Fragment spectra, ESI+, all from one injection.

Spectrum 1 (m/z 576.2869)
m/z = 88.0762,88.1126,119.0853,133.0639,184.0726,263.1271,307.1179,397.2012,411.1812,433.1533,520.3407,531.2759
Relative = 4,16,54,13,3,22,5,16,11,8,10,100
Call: By mass alone: 119.0853 C9H11+, 88.1126 C5H14N+. No confident formula. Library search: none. It comes off at 2.1 min.

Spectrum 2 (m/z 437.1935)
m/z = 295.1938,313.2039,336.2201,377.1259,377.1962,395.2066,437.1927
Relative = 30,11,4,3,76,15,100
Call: Ranked ion formulas (unconfirmed): C22H30KN4O3+ (71% of fragment height). The first would be C22H30N4O3 as [M+K]+. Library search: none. It comes off at 2.3 min.

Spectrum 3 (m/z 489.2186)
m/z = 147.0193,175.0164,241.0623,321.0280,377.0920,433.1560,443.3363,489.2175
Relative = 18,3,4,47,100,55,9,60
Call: Best ion formula, uncertain: C23H39O7P2+. Another ion of the same compound would help confirm this. It comes off at 2.2 min.
Peak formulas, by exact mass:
- m/z 489.2175 precursor
- m/z 433.1560 C19H31O7P2+ (loss of C4H8)
- m/z 377.0920 C15H23O7P2+
- m/z 321.0280 C11H15O7P2+
- m/z 147.0193 C5H8O3P+

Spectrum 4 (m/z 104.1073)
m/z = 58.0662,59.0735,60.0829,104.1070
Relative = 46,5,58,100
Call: Ion formula C5H14NO+; adduct and structure open. It comes off at 2.3 min.

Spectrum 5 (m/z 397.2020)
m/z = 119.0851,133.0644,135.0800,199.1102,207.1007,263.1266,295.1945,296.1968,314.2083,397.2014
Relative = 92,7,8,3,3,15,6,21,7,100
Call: Best ion formula, uncertain: C24H29O5+. It comes off at 2.2 min.
Peak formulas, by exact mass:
- m/z 397.2014 precursor
- m/z 263.1266 C15H19O4+
- m/z 135.0800 C9H11O+
- m/z 133.0644 C9H9O+
- m/z 119.0851 C9H11+
Possible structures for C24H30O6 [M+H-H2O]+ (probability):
- Dimethyldibenzylidene sorbitol, Cc1ccc(C2OC3COC(c4ccc(C)c(C)c4)OC3C(C(O)CO)O2)cc1C (0.17)
- not listed (0.83)

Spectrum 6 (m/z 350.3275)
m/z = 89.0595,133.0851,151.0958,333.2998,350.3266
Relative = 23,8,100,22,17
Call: Tentatively 2-[2-(2-tridecoxyethoxy)ethoxy]ethanol, CCCCCCCCCCCCCOCCOCCOCCO or a related isomer (C19H40O4, [M+NH4]+). Likely class: Organooxygen compounds. It comes off at 2.3 min.
Peak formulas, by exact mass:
- m/z 350.3266 precursor
- m/z 333.2998 C19H41O4+ (loss of NH3)
- m/z 151.0958 C6H15O4+
Possible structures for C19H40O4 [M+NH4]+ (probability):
- 2-[2-(2-tridecoxyethoxy)ethoxy]ethanol, CCCCCCCCCCCCCOCCOCCOCCO (0.51)
- not listed (0.49)

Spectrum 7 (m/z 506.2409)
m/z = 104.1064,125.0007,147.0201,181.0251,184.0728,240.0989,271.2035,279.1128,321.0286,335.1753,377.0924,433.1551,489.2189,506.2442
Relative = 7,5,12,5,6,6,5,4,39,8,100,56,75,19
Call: C23H42NO7P2+; most likely C23H38O7P2 as [M+NH4]+. No structure assigned. It comes off at 2.1 min.
Peak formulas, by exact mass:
- m/z 506.2442 precursor
- m/z 489.2189 C23H39O7P2+ (loss of NH3)
- m/z 433.1551 C19H31O7P2+ (loss of C4H11N)
- m/z 377.0924 C15H23O7P2+
- m/z 321.0286 C11H15O7P2+
- m/z 271.2035 C19H27O+
- m/z 184.0728 C5H15NO4P+
- m/z 147.0201 C5H8O3P+
- m/z 125.0007 C2H6O4P+
Possible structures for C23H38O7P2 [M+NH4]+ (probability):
- CC(C)(C)c1cc(C(C)(C)C)c(OP2OCC3(CO2)COP(=O)(O)OC3)c(C(C)(C)C)c1 (in silico) (0.18)
- not listed (0.82)

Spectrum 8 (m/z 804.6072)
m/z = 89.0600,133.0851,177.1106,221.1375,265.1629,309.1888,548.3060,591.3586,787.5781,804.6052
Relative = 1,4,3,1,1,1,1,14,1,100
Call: Best ion formula, uncertain: C40H86NO14+. It comes off at 2.1 min.
Peak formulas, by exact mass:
- m/z 804.6052 precursor
- m/z 787.5781 C40H83O14+ (loss of NH3)
- m/z 591.3586 C26H55O14+
- m/z 265.1629 C12H25O6+
- m/z 221.1375 C10H21O5+
- m/z 177.1106 C8H17O4+
- m/z 133.0851 C6H13O3+
- m/z 89.0600 C4H9O2+
Possible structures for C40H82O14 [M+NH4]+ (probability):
- CCCCCCCCCCCCCCOCCOCCOCCOCCOCCOCCOCCOCCOCCOCCOCCOCCOCCO (0.39)
- not listed (0.61)

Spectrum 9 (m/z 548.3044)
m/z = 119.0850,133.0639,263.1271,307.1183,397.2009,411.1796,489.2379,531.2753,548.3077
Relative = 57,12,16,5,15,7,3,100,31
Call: C33H42NO6+; most likely C33H38O6 as [M+NH4]+. No structure assigned. It comes off at 2.2 min.
Peak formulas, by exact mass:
- m/z 531.2753 C33H39O6+ (loss of NH3)
- m/z 411.1796 C24H27O6+
- m/z 397.2009 C24H29O5+
- m/z 307.1183 C16H19O6+
- m/z 263.1271 C15H19O4+
- m/z 133.0639 C9H9O+
- m/z 119.0850 C9H11+

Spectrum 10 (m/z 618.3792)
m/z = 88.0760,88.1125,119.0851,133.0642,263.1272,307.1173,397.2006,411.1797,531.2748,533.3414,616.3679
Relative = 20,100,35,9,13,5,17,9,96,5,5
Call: By mass alone: 119.0851 C9H11+, 88.1125 C5H14N+, 88.0760 C4H10NO+. Ranked ion formulas (unconfirmed): C38H52NO6+ (96% of fragment height). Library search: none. It comes off at 2.1 min.

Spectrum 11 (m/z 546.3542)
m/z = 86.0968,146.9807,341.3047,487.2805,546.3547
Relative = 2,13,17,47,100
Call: A weak lead: LPC 18:0, C26H54NO7P, [M+Na]+. It comes off at 2.3 min.
Peak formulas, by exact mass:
- m/z 546.3547 precursor
- m/z 487.2805 C23H45NaO7P+ (loss of C3H9N)
- m/z 341.3047 C21H41O3+
- m/z 146.9807 C2H5NaO4P+

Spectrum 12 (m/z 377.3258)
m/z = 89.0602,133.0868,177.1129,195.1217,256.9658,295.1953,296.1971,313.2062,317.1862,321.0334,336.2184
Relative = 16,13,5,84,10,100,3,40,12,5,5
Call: Best ion formula, uncertain: C21H45O5+. A better scan would help confirm this. It comes off at 2.2 min.

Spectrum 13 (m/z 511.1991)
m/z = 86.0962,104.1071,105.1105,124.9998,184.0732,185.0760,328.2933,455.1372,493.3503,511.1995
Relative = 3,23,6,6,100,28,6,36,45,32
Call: Losses from the precursor: C4H8 to 455.1372. By mass alone: 104.1071 C5H14NO+. No confident formula. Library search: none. It comes off at 2.1 min.

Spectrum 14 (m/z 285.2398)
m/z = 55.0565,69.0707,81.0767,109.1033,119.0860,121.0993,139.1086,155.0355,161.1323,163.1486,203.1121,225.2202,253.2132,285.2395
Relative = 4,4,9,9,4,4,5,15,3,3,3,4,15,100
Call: Losses from the precursor: CH4O to 253.2132. By mass alone: 69.0707 C5H9+. No confident formula. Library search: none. It comes off at 2.2 min.

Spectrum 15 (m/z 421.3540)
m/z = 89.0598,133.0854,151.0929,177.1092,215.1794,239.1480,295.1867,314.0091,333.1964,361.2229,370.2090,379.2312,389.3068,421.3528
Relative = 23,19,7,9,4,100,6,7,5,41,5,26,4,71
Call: Best ion formula, uncertain: C23H49O6+. Another ion of the same compound would help confirm this. It comes off at 2.2 min.
Peak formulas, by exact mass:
- m/z 421.3528 precursor
- m/z 239.1480 C10H23O6+

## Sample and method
Organism or sample type: Ovis aries
Treatment: gestational BPA
Dose: low
Material: plasma
Study: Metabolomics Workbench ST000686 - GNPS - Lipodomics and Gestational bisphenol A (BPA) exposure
